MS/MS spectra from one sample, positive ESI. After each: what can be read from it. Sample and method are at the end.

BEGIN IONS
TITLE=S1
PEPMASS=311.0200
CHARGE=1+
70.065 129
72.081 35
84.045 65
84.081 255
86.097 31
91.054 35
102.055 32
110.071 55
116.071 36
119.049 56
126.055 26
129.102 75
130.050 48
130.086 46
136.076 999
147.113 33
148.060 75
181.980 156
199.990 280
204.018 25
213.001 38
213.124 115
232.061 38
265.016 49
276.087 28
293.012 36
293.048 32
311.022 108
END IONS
Low-mass fragments fit 110.071 C5H8N3+, 84.081 C5H10N+, 84.045 C4H6NO+, 70.065 C4H8N+. RT 18 s.

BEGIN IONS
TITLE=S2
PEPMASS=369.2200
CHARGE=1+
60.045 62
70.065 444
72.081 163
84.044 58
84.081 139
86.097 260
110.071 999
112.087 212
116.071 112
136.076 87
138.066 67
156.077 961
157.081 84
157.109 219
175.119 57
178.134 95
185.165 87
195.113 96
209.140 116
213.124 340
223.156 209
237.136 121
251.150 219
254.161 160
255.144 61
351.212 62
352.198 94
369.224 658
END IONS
Low-mass fragments fit 157.109 C6H13N4O+, 156.077 C6H10N3O2+, 138.066 C6H8N3O+, 136.076 C8H10NO+, 116.071 C5H10NO2+, 112.087 C5H10N3+, 110.071 C5H8N3+, 86.097 C5H12N+, 84.081 C5H10N+, 84.044 C4H6NO+, 72.081 C4H10N+, 70.065 C4H8N+, 60.045 C2H6NO+. RT 19 s.

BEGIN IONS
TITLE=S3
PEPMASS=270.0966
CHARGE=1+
70.065 324 C4H8N+
72.081 198 C4H10N+ (C8H6O6 lost)
84.045 71 C4H6NO+ (C8H10O5 lost)
84.081 505 C5H10N+ (C7H6O6 lost)
86.097 480 C5H12N+ (C7H4O6 lost)
104.049 77 C7H6N+ (C5H10O6 lost)
107.049 78 C7H7O+ (C5H9NO5 lost)
110.071 551
120.081 245 C8H10N+ (C4H6O6 lost)
129.102 208
132.044 97 C8H6NO+ (C4H10O5 lost)
136.076 309 C8H10NO+ (C4H6O5 lost)
143.118 73
154.108 42
156.077 373
160.039 165 C9H6NO2+ (C3H10O4 lost)
164.071 398 C9H10NO2+ (C3H6O4 lost)
178.050 85 C9H8NO3+ (C3H8O3 lost)
183.150 54
192.066 999 C10H10NO3+ (C2H6O3 lost)
210.077 55 C10H12NO4+ (C2H4O2 lost)
211.144 146
220.061 272 C11H10NO4+ (CH6O2 lost)
224.092 99 C11H14NO4+ (CH2O2 lost)
235.080 47
242.197 54
252.087 519 C12H14NO5+ (H2O lost)
270.097 270 C12H16NO6+ precursor
END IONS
Tentative composition C12H16NO6+. RT 57 s.

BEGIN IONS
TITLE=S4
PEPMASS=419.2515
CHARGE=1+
60.045 74 C2H6NO+
70.065 274 C4H8N+
72.081 286 C4H10N+
74.060 337 C3H8NO+
84.045 100 C4H6NO+
84.081 175 C5H10N+
86.097 999 C5H12N+
88.040 58 C3H6NO2+
101.071 78 C4H9N2O+
102.055 167 C4H8NO2+
110.071 78 C5H8N3+
115.086 61 C5H11N2O+
116.071 70 C5H10NO2+
120.081 165 C8H10N+
129.103 91
132.102 259 C6H14NO2+
155.082 57 C7H11N2O2+
159.077 61 C6H11N2O3+
171.077 61 C7H11N2O3+
173.093 73
173.129 710 C8H17N2O2+
187.144 176 C9H19N2O2+
189.087 91 C7H13N2O4+
201.124 469 C9H17N2O3+
215.139 66 C10H19N2O3+
217.082 220 C8H13N2O5+
219.134 277 C9H19N2O4+
288.117 71
END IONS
Tentative composition C18H35N4O7+. RT 63 s.

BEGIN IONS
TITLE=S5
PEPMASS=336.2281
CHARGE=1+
56.050 33
65.090 35
68.060 34
70.066 387 C4H8N+
72.081 286 C4H10N+
74.060 50 C3H8NO+
84.045 93 C4H6NO+
84.081 214 C5H10N+
86.097 458 C5H12N+
100.076 66 C5H10NO+
102.055 43 C4H8NO2+
107.049 68 C7H7O+
110.071 99 C5H8N3+
120.081 44 C8H10N+
129.102 211
130.087 41 C6H12NO2+
136.076 79 C8H10NO+
175.119 48
206.118 999 C12H16NO2+ (C6H14N2O lost)
328.122 44
336.228 690 C18H30N3O3+ precursor
END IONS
C18H30N3O3+; most likely C18H29N3O3 as [M+H]+. No structure assigned. RT 68 s.
Ranked candidates for C18H29N3O3 [M+H]+: CC(=O)NCCCCNCCCNC(=O)CCc1ccc(O)cc1 (in silico) (0.15); CC(=O)NCCCNCCCCNC(=O)CCc1ccc(O)cc1 (in silico) (0.03); not listed (0.82)

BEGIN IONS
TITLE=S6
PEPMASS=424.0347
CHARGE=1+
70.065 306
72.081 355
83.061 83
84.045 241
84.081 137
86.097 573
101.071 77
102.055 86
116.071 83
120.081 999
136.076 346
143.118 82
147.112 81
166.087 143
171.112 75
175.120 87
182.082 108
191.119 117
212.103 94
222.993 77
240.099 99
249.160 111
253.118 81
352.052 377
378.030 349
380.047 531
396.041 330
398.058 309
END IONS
Neutral losses: CO to 396.041, CH2O2 to 378.030. Tentative formulas, best first: C13H14NO15+ 0.66. Under C13H14NO15+: fragment formulas: 396.041 C12H14NO14+, 380.047 C12H14NO13+, 378.030 C12H12NO13+, 352.052 C11H14NO12+, 222.993 C2H7O12+, 136.076 C8H10NO+, 116.071 C5H10NO2+, 102.055 C4H8NO2+, 84.081 C5H10N+, 84.045 C4H6NO+, 70.065 C4H8N+. RT 83 s.

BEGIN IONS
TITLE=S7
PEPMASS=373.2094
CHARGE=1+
60.045 29
70.065 250 C4H8N+
72.081 239 C4H10N+
74.060 25
84.045 41 C4H6NO+
84.081 183 C5H10N+
86.097 999 C5H12N+
87.055 26
88.040 23
102.055 24
110.071 132 C5H8N3+
129.102 155
130.086 105 C6H12NO2+
143.118 30
147.113 122 C6H15N2O2+
148.061 39
159.113 150 C7H15N2O2+
175.119 31
181.060 23
199.180 261 C11H23N2O+ (C5H6N2O5 lost)
201.123 26
227.176 80 C12H23N2O2+ (C4H6N2O4 lost)
241.115 28
244.166 29
260.197 30
261.143 34
274.188 23
337.114 22
END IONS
Tentative composition C16H29N4O6+. Another ion of the same compound would help confirm this. RT 106 s.

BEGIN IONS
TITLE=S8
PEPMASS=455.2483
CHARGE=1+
70.065 273 C4H8N+
70.883 47
72.081 236 C4H10N+
84.045 112 C4H6NO+
84.081 58 C5H10N+
86.097 246 C5H12N+
98.962 48
101.071 52 C4H9N2O+
110.071 278 C5H8N3+
120.081 284 C8H10N+
121.085 89
129.102 84
136.076 65 C8H10NO+
156.077 292 C6H10N3O2+
173.129 91 C8H17N2O2+
177.103 88 C10H13N2O+
178.106 78
248.739 46
250.152 68 C11H21N3NaO2+
255.147 71 C13H21NO4+•
264.017 47
276.706 48
354.200 104 C15H29N3NaO5+ (C4H7NO2 lost)
367.197 72
411.223 542
455.248 999 C19H36N4NaO7+ precursor
END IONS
C19H36N4NaO7+; most likely C19H36N4O7 as [M+Na]+. No structure assigned. Another ion of the same compound would help confirm this. RT 107 s.

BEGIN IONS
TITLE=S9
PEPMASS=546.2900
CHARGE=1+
70.065 344 C4H8N+
72.081 499 C4H10N+
74.060 50 C3H8NO+
84.045 83 C4H6NO+
84.081 130 C5H10N+
86.097 999 C5H12N+
87.056 58 C3H7N2O+
96.001 57
102.055 107 C4H8NO2+
110.072 101 C5H8N3+
129.102 311
130.086 57 C6H12NO2+
142.903 56
143.888 56
148.060 64
173.129 81
175.118 91 C6H15N4O2+
183.113 74 C9H15N2O2+
201.088 71 C8H13N2O4+
201.123 116 C9H17N2O3+
252.883 59
441.230 60
546.290 69 C25H41N5NaO7+ precursor
END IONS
Tentative composition C25H41N5NaO7+. Another ion of the same compound would help confirm this. RT 116 s.

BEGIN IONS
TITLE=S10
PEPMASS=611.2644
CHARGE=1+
56.050 52 C3H6N+
70.065 324 C4H8N+
72.081 68 C4H10N+
83.060 59 C4H7N2+
84.081 105 C5H10N+
86.097 151 C5H12N+
87.056 93 C3H7N2O+
91.054 61 C7H7+
110.071 257 C5H8N3+
120.081 85 C8H10N+
129.102 91
136.076 999 C8H10NO+
159.076 92 C6H11N2O3+
201.122 76
279.099 114
348.706 77
365.814 78
383.832 71
408.884 65
470.022 74
478.756 86
END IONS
C24H40N6NaO11+; most likely C24H40N6O11 as [M+Na]+. No structure assigned. Another ion of the same compound would help confirm this. RT 122 s.

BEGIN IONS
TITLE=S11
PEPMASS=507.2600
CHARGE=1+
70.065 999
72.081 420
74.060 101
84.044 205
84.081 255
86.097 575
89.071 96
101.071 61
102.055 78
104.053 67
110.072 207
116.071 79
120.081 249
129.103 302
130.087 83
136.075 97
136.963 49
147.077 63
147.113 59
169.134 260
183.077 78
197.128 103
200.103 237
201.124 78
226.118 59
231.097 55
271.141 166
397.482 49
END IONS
Low-mass fragments fit 169.134 C9H17N2O+, 147.113 C6H15N2O2+, 147.077 C5H11N2O3+, 136.075 C8H10NO+, 130.087 C6H12NO2+, 120.081 C8H10N+, 116.071 C5H10NO2+, 110.072 C5H8N3+, 102.055 C4H8NO2+, 101.071 C4H9N2O+, 89.071 C3H9N2O+, 86.097 C5H12N+, 84.081 C5H10N+, 84.044 C4H6NO+, 74.060 C3H8NO+, 72.081 C4H10N+, 70.065 C4H8N+. Tentative formulas, best first: C28H35N4O5+ 0.16. RT 122 s.

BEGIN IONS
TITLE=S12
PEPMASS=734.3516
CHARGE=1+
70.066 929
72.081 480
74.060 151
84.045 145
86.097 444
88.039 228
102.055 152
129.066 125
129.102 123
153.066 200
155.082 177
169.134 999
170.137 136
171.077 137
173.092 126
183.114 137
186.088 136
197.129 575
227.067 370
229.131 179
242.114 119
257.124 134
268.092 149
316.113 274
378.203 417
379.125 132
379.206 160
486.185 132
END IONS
Low-mass fragments fit 173.092 C7H13N2O3+, 171.077 C7H11N2O3+, 169.134 C9H17N2O+, 155.082 C7H11N2O2+, 153.066 C7H9N2O2+, 129.066 C5H9N2O2+, 102.055 C4H8NO2+, 88.039 C3H6NO2+, 86.097 C5H12N+, 84.045 C4H6NO+, 74.060 C3H8NO+, 72.081 C4H10N+, 70.066 C4H8N+. RT 150 s.

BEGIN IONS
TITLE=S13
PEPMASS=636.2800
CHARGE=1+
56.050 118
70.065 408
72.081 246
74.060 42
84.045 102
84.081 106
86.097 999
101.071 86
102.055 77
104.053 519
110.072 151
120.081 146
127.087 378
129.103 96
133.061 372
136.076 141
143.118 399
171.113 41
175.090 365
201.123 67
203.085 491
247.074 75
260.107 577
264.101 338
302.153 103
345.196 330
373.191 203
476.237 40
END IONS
Low-mass fragments fit 143.118 C7H15N2O+, 136.076 C8H10NO+, 127.087 C6H11N2O+, 120.081 C8H10N+, 110.072 C5H8N3+, 102.055 C4H8NO2+, 101.071 C4H9N2O+, 86.097 C5H12N+, 84.081 C5H10N+, 84.045 C4H6NO+, 72.081 C4H10N+, 70.065 C4H8N+, 56.050 C3H6N+. RT 156 s.

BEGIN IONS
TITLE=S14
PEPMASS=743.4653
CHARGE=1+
70.065 677 C4H8N+
72.081 390 C4H10N+
84.044 96 C4H6NO+
84.081 208 C5H10N+
86.097 999 C5H12N+
101.071 77 C4H9N2O+
102.055 57 C4H8NO2+
110.072 268 C5H8N3+
129.103 252
130.086 64 C6H12NO2+
136.076 171 C8H10NO+
147.113 91 C6H15N2O2+
157.134 173 C8H17N2O+
173.129 92 C8H17N2O2+
175.119 95 C6H15N4O2+
183.113 76 C9H15N2O2+
185.093 94 C8H13N2O3+
185.129 248 C9H17N2O2+
201.088 181
201.124 92 C9H17N2O3+
211.144 51 C11H19N2O2+
215.139 59 C10H19N2O3+
239.767 52
243.133 62
256.168 88
314.171 65
385.207 79
743.467 101 C34H63N8O10+ precursor
END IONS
Tentative composition C34H63N8O10+. RT 160 s.

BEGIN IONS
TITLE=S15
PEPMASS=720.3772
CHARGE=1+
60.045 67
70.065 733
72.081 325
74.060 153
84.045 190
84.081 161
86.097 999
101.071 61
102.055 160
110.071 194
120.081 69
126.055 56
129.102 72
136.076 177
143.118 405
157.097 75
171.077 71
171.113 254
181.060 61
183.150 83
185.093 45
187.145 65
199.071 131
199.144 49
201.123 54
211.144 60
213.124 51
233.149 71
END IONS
Low-mass fragments fit 157.097 C7H13N2O2+, 143.118 C7H15N2O+, 136.076 C8H10NO+, 120.081 C8H10N+, 110.071 C5H8N3+, 102.055 C4H8NO2+, 101.071 C4H9N2O+, 86.097 C5H12N+, 84.081 C5H10N+, 84.045 C4H6NO+, 74.060 C3H8NO+, 72.081 C4H10N+, 70.065 C4H8N+, 60.045 C2H6NO+. RT 163 s.

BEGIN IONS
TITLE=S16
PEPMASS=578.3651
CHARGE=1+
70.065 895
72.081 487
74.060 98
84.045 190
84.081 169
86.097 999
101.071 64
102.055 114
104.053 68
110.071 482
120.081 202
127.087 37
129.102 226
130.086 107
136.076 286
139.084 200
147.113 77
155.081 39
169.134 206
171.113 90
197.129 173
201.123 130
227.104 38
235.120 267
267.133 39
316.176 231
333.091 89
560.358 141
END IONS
Low-mass fragments fit 171.113 C8H15N2O2+, 169.134 C9H17N2O+, 147.113 C6H15N2O2+, 136.076 C8H10NO+, 130.086 C6H12NO2+, 120.081 C8H10N+, 110.071 C5H8N3+, 102.055 C4H8NO2+, 101.071 C4H9N2O+, 86.097 C5H12N+, 84.081 C5H10N+, 84.045 C4H6NO+, 74.060 C3H8NO+, 72.081 C4H10N+, 70.065 C4H8N+. Tentative formulas, best first: C27H52N3O10+ 0.19. RT 164 s.

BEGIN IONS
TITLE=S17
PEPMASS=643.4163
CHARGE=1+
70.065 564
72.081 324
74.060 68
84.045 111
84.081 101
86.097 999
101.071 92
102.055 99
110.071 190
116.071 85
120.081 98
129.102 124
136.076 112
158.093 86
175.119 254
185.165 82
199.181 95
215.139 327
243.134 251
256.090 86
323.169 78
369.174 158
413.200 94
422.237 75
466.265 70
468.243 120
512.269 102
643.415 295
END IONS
Low-mass fragments fit 158.093 C6H12N3O2+, 136.076 C8H10NO+, 120.081 C8H10N+, 116.071 C5H10NO2+, 110.071 C5H8N3+, 102.055 C4H8NO2+, 101.071 C4H9N2O+, 86.097 C5H12N+, 84.081 C5H10N+, 84.045 C4H6NO+, 74.060 C3H8NO+, 72.081 C4H10N+, 70.065 C4H8N+. RT 165 s.

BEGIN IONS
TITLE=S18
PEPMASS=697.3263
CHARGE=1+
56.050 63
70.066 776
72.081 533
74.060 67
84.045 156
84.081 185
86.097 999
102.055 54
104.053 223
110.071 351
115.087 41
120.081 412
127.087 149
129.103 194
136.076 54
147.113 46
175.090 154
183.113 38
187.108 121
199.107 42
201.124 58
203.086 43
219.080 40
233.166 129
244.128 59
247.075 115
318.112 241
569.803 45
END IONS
Low-mass fragments fit 136.076 C8H10NO+, 127.087 C6H11N2O+, 120.081 C8H10N+, 110.071 C5H8N3+, 102.055 C4H8NO2+, 86.097 C5H12N+, 84.081 C5H10N+, 84.045 C4H6NO+, 74.060 C3H8NO+, 72.081 C4H10N+, 70.066 C4H8N+, 56.050 C3H6N+. RT 173 s.

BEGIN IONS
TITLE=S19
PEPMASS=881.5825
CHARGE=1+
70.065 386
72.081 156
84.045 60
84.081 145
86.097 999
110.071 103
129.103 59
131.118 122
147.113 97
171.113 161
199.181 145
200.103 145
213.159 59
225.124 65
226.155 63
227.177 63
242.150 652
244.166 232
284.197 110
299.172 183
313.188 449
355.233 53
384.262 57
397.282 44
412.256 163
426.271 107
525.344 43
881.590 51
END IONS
Low-mass fragments fit 171.113 C8H15N2O2+, 147.113 C6H15N2O2+, 131.118 C6H15N2O+, 110.071 C5H8N3+, 86.097 C5H12N+, 84.081 C5H10N+, 84.045 C4H6NO+, 72.081 C4H10N+, 70.065 C4H8N+. RT 176 s.

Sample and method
Organism: Mus musculus
Instrument: Q Exactive
Study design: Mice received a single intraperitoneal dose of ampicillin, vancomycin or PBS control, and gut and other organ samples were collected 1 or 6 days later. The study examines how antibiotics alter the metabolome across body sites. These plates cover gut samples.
Sample: material: caecum; extract: methanol-water (1:1); method: reverse phase C18, positive ESI, Q Exactive
Project: ABX 3D Mouse Plates 1-16
Tags: 3DMouse
Accession: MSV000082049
